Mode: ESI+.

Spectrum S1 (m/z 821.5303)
- Tall (30-100%): 803.4911 / 385.2477 / 339.2562 [C20H35O4+]
- Medium (10-30%): 649.5420
- Short (0-10%): 804.4840 / 785.5060 / 723.5804 / 622.5633 / 483.2305 [C21H40O10P+] / 311.2174 / 302.3347 / 293.1752 [C17H25O4+]
Best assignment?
Best ion formula, uncertain: C46H78O10P+. Eluted at 1416 s.

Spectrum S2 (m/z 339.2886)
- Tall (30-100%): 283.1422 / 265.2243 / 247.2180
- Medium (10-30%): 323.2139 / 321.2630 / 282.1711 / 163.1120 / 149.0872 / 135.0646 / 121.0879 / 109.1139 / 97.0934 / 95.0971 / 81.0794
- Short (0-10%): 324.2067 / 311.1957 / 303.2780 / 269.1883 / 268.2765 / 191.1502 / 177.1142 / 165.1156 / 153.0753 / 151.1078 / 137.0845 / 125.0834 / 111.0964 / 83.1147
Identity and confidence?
The ion is C21H39O3+. A better scan would help confirm this. Much of the strong signal is not assigned to this ion. Eluted at 1417 s.

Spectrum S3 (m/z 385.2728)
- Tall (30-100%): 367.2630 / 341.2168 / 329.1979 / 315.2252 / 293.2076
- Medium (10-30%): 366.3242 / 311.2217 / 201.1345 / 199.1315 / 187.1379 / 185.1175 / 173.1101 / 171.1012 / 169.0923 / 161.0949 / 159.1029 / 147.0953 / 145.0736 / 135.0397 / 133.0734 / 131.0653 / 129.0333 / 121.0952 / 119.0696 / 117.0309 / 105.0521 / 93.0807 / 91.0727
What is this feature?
Best ion formula, uncertain: C25H37O3+. A better scan would help confirm this. Much of the strong signal is not assigned to this ion. Eluted at 1418 s.

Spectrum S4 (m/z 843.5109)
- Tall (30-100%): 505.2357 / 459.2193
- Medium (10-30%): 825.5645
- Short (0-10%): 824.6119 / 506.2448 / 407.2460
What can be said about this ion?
Best ion formula, uncertain: C46H77NaO10P+. Eluted at 1425 s.

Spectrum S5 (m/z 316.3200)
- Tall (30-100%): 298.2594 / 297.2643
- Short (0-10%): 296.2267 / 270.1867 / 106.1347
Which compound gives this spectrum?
Best ion formula, uncertain: C19H42NO2+. A better scan would help confirm this. Much of the strong signal is not assigned to this ion. Eluted at 1428 s.

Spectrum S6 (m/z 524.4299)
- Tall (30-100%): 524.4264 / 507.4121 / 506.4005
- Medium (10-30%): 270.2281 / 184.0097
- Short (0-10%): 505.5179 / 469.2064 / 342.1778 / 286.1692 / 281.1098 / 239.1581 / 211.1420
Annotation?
Best ion formula, uncertain: C31H58NO5+. A better scan would help confirm this. Eluted at 1429 s.

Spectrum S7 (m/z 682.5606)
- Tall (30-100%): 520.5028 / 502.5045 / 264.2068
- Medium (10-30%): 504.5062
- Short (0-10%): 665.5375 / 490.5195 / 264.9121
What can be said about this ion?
Likely inorganic or metal-containing ion. A better scan would help confirm this. Eluted at 1433 s.

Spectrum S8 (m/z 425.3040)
- Tall (30-100%): 425.3023 [C28H41O3+ (precursor)] / 369.2411 [C24H33O3+ (loss of C4H8)] / 313.1790 [C20H25O3+] / 215.1425 [C15H19O+] / 195.1375 [C12H19O2+]
- Medium (10-30%): 271.2050 [C19H27O+] / 257.1168 [C16H17O3+] / 167.1426 [C11H19O+] / 151.1478 [C11H19+] / 149.1321 [C11H17+] / 139.0749 [C8H11O2+] / 109.1009 [C8H13+]
- Short (0-10%): 407.2925 / 368.2303 / 351.2296 / 341.2460 [C23H33O2+ (loss of C5H8O)] / 285.1841 [C19H25O2+] / 153.0906 / 125.0957 [C8H13O+] / 95.0854 [C7H11+]
Which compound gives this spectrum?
Likely formula C28H40O3 ([M+H]+, ion C28H41O3+). Eluted at 1435 s.

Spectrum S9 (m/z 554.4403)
- Tall (30-100%): 554.4470 [C32H60NO6+ (precursor)] / 211.0576 [C10H11O5+]
- Medium (10-30%): 537.4250 / 536.4275 [C32H58NO5+ (loss of H2O)] / 510.4293 / 344.1830 / 295.1512 [C16H23O5+] / 270.2482 / 267.0895
- Short (0-10%): 518.3830 / 506.4344 / 498.3319 / 413.2301 / 372.2072 / 326.1741 / 304.2380 / 298.2515 / 286.3370
Identity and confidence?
Best ion formula, uncertain: C32H60NO6+. A better scan would help confirm this. Eluted at 1437 s.

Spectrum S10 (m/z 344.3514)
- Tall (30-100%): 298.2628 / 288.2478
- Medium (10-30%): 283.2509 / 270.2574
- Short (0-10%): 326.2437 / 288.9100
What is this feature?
Best ion formula, uncertain: C21H46NO2+. A better scan would help confirm this. Much of the strong signal is not assigned to this ion. Eluted at 1438 s.

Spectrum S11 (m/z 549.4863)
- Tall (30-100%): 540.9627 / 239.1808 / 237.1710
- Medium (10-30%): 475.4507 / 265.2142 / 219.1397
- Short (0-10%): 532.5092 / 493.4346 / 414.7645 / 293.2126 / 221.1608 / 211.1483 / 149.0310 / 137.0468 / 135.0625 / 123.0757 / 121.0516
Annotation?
The ion is C35H65O4+. A better scan would help confirm this. Much of the strong signal is not assigned to this ion. Eluted at 1440 s.

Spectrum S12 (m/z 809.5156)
- Tall (30-100%): 792.5560 / 791.5994 / 749.5975 / 624.5368 / 549.5919
- Medium (10-30%): 435.5281 / 184.0437
- Short (0-10%): 809.5248 [C41H78O13P+ (precursor)] / 790.8533 / 774.5658 / 773.4976 [C41H74O11P+ (loss of 2 H2O)] / 711.5667 / 655.6085 / 625.5874 / 623.5022 / 527.2777 / 523.4614 / 476.3500 / 417.4360
Annotation?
A weak lead: PI 32:1, C41H77O13P, [M+H]+. A better scan would help confirm this. Eluted at 1441 s.

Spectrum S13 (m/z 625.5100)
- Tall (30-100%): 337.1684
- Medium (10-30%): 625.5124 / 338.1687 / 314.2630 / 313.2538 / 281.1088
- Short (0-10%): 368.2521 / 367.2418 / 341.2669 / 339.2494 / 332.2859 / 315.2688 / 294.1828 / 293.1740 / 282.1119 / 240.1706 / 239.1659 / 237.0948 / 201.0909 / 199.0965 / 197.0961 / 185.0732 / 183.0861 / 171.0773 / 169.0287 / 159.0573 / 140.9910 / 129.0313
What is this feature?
Best ion formula, uncertain: C41H67O4+. What was isolated is the M+2 isotope of that ion. Eluted at 1444 s.

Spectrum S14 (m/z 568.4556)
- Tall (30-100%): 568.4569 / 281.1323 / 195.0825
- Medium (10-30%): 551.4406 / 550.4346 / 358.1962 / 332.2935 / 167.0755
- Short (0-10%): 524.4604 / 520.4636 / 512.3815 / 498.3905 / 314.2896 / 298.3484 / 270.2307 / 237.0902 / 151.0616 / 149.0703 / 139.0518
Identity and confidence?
Best ion formula, uncertain: C33H62NO6+. A better scan would help confirm this. Eluted at 1446 s.

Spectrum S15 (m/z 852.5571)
- Tall (30-100%): 835.5713 / 834.5551 [C43H81NO12P+ (loss of H2O)] / 667.4924 / 653.5501 [C36H78O7P+] / 570.3845 / 286.9639
- Medium (10-30%): 833.4603 / 817.4972 / 816.5474 / 577.4600 / 542.2799 / 183.9727 [C2H2NO9+]
- Short (0-10%): 796.4728 / 765.4919 [C39H74O12P+ (loss of C4H9NO)] / 744.4289 / 723.4035 [C35H64O13P+] / 711.5961 / 652.5995 / 631.4256 / 630.3806 / 624.6646 / 579.5947 / 575.4950 / 569.4346 / 551.5494 [C40H71+] / 487.7675 / 385.1116 / 271.1440 [C14H24O3P+]
Annotation?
Best ion formula, uncertain: C43H83NO13P+. A better scan would help confirm this. Eluted at 1448 s.

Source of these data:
Organism or sample type: Homo sapiens
MS platform: LTQ Orbitrap Velos
Preparation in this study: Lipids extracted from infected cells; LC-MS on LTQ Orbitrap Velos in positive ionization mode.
Sample: dose: MOI 5; time: 60 h post-infection; strain: 2B4; material: cells; treatment: mock infection; method: lipidomics, positive ionization, LTQ Orbitrap Velos
Data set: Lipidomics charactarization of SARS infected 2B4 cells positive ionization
